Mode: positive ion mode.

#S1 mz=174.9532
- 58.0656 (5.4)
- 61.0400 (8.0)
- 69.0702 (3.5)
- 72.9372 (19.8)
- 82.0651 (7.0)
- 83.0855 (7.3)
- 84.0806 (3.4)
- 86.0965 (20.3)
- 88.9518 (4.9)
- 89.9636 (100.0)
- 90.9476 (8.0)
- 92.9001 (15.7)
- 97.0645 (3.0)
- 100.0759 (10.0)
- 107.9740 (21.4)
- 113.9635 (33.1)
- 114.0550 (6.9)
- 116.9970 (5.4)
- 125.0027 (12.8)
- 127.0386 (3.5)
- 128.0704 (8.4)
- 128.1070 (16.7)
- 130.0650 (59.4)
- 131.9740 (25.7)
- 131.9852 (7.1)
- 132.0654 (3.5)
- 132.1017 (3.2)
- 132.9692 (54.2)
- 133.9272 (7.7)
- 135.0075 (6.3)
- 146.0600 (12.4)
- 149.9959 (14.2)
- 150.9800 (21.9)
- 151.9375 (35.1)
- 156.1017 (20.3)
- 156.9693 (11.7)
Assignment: No confident match or formula. Observed at 0.2 min.

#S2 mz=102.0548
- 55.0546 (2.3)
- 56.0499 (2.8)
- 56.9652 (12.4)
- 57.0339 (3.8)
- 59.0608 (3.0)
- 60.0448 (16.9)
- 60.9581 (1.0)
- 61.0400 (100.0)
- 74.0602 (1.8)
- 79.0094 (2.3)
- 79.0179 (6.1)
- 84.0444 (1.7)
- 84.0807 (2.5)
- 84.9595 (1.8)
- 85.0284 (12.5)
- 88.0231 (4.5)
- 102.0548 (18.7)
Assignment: C4H8NO2+; most likely C4H7NO2 as [M+H]+. No structure assigned. Much of the strong signal is not assigned to this ion. Observed at 0.2 min.

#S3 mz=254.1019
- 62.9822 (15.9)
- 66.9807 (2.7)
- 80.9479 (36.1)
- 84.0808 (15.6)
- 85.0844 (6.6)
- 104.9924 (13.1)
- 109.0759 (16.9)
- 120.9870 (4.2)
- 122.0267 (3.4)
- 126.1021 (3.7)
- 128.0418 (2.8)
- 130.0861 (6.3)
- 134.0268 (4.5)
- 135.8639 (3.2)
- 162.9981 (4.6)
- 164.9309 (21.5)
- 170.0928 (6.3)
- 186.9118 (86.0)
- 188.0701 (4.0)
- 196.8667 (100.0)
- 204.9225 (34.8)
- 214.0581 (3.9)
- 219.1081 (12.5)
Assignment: Ion formula probably C12H16NO5+. Another ion of the same compound would help confirm this. Much of the strong signal is not assigned to this ion. Observed at 0.2 min.

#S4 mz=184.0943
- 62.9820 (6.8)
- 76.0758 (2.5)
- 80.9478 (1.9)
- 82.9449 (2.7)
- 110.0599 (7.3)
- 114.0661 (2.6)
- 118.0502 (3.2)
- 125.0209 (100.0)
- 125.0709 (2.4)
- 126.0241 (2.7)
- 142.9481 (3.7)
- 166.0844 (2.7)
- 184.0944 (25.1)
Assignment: Ion formula probably C7H15NNaO3+. Observed at 0.3 min.
Annotated peaks: m/z 110.0599 C6H8NO+ loss of CH7NaO2; m/z 125.0209 C4H6NaO3+ loss of C3H9N; m/z 184.0944 precursor

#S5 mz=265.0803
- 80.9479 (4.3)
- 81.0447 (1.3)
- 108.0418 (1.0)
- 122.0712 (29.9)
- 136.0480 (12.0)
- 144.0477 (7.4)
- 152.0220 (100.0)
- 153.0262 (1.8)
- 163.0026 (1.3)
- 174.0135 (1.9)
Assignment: By mass alone: 122.0712 C6H8N3+. Ranked ion formulas (unconfirmed): C11H10N6NaO+ 0.09. Observed at 0.3 min.

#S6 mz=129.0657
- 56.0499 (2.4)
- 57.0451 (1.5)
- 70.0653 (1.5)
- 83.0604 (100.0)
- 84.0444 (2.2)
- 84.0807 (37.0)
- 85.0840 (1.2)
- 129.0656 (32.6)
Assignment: C5H9N2O2+; most likely C5H8N2O2 as [M+H]+. No structure assigned. Observed at 0.3 min.
Structure candidates for C5H8N2O2 [M+H]+, most likely first: 1,2,5,6-tetrahydropyrimidine-6-carboxylic acid, O=C(O)C1CC=NCN1 (10%); 1,2,3,6-tetrahydropyrazine-2-carboxylic acid, O=C(O)C1CN=CCN1 (8%); something else (82%)
Annotated peaks: m/z 83.0604 C4H7N2+ loss of CH2O2; m/z 129.0656 precursor

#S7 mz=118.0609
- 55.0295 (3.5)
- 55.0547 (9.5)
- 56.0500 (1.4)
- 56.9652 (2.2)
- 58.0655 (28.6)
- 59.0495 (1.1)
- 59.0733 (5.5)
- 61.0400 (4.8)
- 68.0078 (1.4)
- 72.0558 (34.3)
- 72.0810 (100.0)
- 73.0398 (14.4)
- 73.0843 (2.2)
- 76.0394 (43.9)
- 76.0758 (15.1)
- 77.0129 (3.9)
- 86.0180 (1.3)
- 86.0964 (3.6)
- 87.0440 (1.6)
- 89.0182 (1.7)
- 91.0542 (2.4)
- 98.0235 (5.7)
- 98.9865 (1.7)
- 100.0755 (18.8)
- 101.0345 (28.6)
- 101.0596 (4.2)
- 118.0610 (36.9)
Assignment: Ion formula probably C3H8N3O2+. The call may need more than this one scan. Observed at 0.4 min.

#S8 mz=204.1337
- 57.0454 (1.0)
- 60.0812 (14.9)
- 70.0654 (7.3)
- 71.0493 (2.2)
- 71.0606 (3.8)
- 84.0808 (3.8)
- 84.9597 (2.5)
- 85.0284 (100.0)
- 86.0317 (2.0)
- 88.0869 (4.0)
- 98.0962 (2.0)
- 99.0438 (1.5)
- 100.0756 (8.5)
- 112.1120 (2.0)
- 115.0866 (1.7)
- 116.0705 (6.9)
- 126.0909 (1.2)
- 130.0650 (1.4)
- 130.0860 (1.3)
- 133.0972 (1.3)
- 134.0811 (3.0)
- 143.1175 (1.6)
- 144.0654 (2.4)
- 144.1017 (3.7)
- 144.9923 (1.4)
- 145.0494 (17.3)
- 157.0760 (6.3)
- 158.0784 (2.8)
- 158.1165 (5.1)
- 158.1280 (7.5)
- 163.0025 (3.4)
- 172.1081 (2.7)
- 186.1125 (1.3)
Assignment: Ion formula probably C8H18N3O3+. Observed at 0.4 min.
Annotated peaks: m/z 60.0812 C3H10N+; m/z 70.0654 C4H8N+; m/z 85.0284 C4H5O2+; m/z 88.0869 C3H10N3+; m/z 100.0756 C5H10NO+; m/z 116.0705 C5H10NO2+ loss of C3H8N2O; m/z 158.1280 C7H16N3O+ loss of CH2O2

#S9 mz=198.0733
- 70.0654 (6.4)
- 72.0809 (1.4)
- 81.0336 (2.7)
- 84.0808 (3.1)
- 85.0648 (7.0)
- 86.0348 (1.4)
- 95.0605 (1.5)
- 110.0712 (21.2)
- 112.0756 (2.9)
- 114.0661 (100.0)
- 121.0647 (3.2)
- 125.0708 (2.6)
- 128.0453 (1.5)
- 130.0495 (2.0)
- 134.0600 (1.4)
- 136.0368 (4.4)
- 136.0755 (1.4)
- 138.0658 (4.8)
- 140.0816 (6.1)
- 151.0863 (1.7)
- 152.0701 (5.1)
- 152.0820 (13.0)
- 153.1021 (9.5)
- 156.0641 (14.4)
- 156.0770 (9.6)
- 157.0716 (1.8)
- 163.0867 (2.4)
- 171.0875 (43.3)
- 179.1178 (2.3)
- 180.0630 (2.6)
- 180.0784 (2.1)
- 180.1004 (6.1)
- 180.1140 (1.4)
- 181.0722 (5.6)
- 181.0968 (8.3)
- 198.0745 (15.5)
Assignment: Composition C7H13NNaO4+; not identified further. Another ion of the same compound would help confirm this. Observed at 0.4 min.

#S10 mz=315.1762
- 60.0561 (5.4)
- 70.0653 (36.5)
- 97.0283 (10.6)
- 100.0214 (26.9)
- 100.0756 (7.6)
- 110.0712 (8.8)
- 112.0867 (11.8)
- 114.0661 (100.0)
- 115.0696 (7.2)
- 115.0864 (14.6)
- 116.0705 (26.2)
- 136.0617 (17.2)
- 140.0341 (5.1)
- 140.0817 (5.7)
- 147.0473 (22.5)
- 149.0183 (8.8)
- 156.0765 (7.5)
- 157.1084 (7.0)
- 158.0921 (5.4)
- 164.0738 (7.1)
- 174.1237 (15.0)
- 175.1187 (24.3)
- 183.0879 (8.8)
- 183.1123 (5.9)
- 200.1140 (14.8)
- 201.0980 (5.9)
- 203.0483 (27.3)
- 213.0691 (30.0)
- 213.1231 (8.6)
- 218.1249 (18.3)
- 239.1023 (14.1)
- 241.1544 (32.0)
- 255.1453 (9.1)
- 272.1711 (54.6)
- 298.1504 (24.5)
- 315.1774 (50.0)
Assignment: Ion formula probably C12H23N6O4+. Observed at 0.4 min.
Annotated peaks: m/z 70.0653 C4H8N+; m/z 97.0283 C5H5O2+; m/z 100.0756 C5H10NO+; m/z 110.0712 C5H8N3+; m/z 112.0867 C5H10N3+; m/z 114.0661 C4H8N3O+; m/z 115.0864 C5H11N2O+; m/z 136.0617 C5H6N5+; m/z 140.0341 C6H6NO3+; m/z 140.0817 C6H10N3O+; m/z 156.0765 C6H10N3O2+; m/z 157.1084 C6H13N4O+; m/z 158.0921 C6H12N3O2+; m/z 174.1237 C7H16N3O2+; m/z 175.1187 C6H15N4O2+; m/z 183.0879 C7H11N4O2+; m/z 183.1123 C9H15N2O2+; m/z 200.1140 C7H14N5O2+; m/z 201.0980 C7H13N4O3+; m/z 213.1231 C10H17N2O3+; m/z 218.1249 C7H16N5O3+ loss of C5H7NO; m/z 255.1453 C11H19N4O3+ loss of CH4N2O; m/z 272.1711 C11H22N5O3+ loss of HNCO; m/z 298.1504 C12H20N5O4+ loss of NH3; m/z 315.1774 precursor

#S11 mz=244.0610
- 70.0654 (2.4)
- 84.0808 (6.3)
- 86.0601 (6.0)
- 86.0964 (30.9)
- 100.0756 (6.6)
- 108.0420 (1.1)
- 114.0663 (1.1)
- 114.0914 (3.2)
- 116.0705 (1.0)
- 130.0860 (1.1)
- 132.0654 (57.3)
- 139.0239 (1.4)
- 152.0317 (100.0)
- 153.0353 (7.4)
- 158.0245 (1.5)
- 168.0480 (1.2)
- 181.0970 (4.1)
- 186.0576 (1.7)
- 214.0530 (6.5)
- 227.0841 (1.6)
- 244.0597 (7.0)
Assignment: Ion formula probably C8H15NNaO4S+. Observed at 0.4 min.
Annotated peaks: m/z 84.0808 C5H10N+; m/z 86.0601 C4H8NO+; m/z 86.0964 C5H12N+; m/z 100.0756 C5H10NO+; m/z 132.0654 C5H10NO3+; m/z 152.0317 C5H7NNaO3+ loss of C3H8OS; m/z 244.0597 precursor

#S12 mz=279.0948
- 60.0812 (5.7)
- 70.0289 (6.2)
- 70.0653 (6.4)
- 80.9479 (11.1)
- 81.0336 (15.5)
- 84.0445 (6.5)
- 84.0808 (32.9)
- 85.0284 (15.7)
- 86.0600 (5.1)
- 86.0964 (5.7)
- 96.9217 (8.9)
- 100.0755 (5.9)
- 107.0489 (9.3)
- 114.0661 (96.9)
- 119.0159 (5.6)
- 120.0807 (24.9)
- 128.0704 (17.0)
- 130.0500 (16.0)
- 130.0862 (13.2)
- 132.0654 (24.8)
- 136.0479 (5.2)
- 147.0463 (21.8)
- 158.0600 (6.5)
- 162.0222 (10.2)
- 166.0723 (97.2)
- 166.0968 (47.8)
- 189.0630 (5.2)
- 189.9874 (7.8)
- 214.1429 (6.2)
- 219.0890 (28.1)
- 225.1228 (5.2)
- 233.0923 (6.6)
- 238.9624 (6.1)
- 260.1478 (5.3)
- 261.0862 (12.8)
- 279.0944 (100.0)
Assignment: Ion formula probably C11H16N2NaO5+. Another ion of the same compound would help confirm this. Observed at 0.4 min.

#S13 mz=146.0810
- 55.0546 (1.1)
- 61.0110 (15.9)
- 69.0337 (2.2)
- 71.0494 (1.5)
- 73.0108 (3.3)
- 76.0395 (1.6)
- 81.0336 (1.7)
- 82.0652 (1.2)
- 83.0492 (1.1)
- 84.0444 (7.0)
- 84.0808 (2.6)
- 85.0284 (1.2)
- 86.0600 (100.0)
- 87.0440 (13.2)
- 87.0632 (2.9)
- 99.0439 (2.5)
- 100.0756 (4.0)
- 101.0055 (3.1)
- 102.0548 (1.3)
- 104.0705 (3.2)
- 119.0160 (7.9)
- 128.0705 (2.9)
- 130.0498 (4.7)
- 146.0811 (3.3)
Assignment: [M+H]+ of C6H11NO3, probably 4-acetamidobutanoate, CC(=O)NCCCC(=O)O. Observed at 0.5 min.
Structure candidates for C6H11NO3 [M+H]+, most likely first: 4-acetamidobutanoate, CC(=O)NCCCC(=O)O (73%); something else (27%)
Annotated peaks: m/z 84.0444 C4H6NO+ loss of C2H6O2; m/z 86.0600 C4H8NO+ loss of C2H4O2; m/z 87.0440 C4H7O2+ loss of C2H5NO; m/z 130.0498 C5H8NO3+ loss of CH4; m/z 146.0811 precursor

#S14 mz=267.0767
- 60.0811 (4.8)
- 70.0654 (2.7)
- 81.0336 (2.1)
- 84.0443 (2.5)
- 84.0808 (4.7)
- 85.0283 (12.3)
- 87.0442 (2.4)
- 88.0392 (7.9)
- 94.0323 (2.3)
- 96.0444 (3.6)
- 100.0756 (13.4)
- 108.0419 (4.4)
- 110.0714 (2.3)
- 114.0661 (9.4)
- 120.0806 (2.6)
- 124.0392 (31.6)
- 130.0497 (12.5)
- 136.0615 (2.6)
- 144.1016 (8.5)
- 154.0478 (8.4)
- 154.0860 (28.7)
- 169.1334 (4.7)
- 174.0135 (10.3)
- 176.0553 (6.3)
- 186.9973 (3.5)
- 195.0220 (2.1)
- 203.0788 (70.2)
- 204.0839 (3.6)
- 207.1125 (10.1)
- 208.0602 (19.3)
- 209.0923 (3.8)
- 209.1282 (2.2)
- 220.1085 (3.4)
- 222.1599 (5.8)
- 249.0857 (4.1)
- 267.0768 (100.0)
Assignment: Ion formula probably C10H16N2NaO3S+. Observed at 0.5 min.
Annotated peaks: m/z 60.0811 C3H10N+; m/z 84.0808 C5H10N+; m/z 85.0283 C4H5O2+; m/z 88.0392 C3H6NO2+; m/z 96.0444 C5H6NO+; m/z 100.0756 C5H10NO+; m/z 108.0419 C4H7NNaO+; m/z 124.0392 C6H6NO2+; m/z 130.0497 C5H8NO3+; m/z 144.1016 C7H14NO2+; m/z 154.0478 C5H9NNaO3+; m/z 154.0860 C8H12NO2+; m/z 203.0788 C9H12N2NaO2+ loss of CH4OS; m/z 209.0923 C10H13N2O3+ loss of H3NaS; m/z 267.0768 precursor

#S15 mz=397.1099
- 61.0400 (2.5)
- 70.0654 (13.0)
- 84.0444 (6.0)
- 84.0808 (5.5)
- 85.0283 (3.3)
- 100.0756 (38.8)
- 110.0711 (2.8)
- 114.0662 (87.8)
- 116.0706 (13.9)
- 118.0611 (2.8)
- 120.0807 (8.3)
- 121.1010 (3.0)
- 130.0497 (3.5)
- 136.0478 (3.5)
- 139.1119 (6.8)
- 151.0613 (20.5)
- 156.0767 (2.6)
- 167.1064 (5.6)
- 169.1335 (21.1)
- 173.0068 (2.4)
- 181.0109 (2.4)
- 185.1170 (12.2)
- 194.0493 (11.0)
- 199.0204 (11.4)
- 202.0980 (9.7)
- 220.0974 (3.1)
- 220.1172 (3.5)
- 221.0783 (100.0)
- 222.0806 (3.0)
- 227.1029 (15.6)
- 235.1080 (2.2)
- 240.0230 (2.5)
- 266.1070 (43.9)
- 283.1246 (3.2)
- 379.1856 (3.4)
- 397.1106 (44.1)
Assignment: Losses from the precursor: C6H8O6 to 221.0783. By mass alone: 169.1335 C9H17N2O+, 151.0613 C6H7N4O+, 139.1119 C9H15O+, 120.0807 C8H10N+, 116.0706 C5H10NO2+, 114.0662 C4H8N3O+, 100.0756 C5H10NO+, 84.0808 C5H10N+, 84.0444 C4H6NO+, 70.0654 C4H8N+. Observed at 0.6 min.

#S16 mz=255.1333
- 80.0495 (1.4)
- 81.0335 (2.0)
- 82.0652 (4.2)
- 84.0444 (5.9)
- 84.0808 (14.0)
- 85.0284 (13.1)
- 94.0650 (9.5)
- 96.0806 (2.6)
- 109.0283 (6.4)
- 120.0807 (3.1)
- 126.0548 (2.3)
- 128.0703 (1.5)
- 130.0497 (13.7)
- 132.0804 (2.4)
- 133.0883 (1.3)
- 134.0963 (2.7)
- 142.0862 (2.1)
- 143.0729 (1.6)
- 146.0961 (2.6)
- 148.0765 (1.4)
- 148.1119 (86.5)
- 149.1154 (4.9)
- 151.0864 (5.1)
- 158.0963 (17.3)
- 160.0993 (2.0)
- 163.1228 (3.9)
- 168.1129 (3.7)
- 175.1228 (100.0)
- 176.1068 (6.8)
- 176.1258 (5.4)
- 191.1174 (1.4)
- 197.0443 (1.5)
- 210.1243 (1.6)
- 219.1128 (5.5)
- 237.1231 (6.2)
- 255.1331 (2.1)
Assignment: Tentatively pyrraline, NC(CCCCn1c(C=O)ccc1CO)C(=O)O (C12H18N2O4, [M+H]+). Class: Carboxylic acids and derivatives. Observed at 0.6 min.
Structure candidates for C12H18N2O4 [M+H]+, most likely first: pyrraline, NC(CCCCn1c(C=O)ccc1CO)C(=O)O (68%); NC(CCCCc1cc(CO)[nH]c1C=O)C(=O)O (4%); something else (28%)
Annotated peaks: m/z 82.0652 C5H8N+; m/z 84.0444 C4H6NO+; m/z 84.0808 C5H10N+; m/z 85.0284 C4H5O2+; m/z 94.0650 C6H8N+; m/z 109.0283 C6H5O2+; m/z 130.0497 C5H8NO3+; m/z 148.1119 C10H14N+; m/z 151.0864 C8H11N2O+; m/z 158.0963 C11H12N+ loss of CH7NO4; m/z 175.1228 C11H15N2+ loss of CH4O4; m/z 176.1068 C11H14NO+ loss of CH5NO3; m/z 219.1128 C12H15N2O2+ loss of 2 H2O; m/z 237.1231 C12H17N2O3+ loss of H2O; m/z 255.1331 precursor

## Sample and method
Sample origin: Homo sapiens
MS platform: Q Exactive
Sample: method: C18 RP-UHPLC, positive mode, Q Exactive; clinical group: no diabetes, overweight; material: urine
Data set: IIN - Seed Urine Data
Tags: Urine, Diabetes, Human
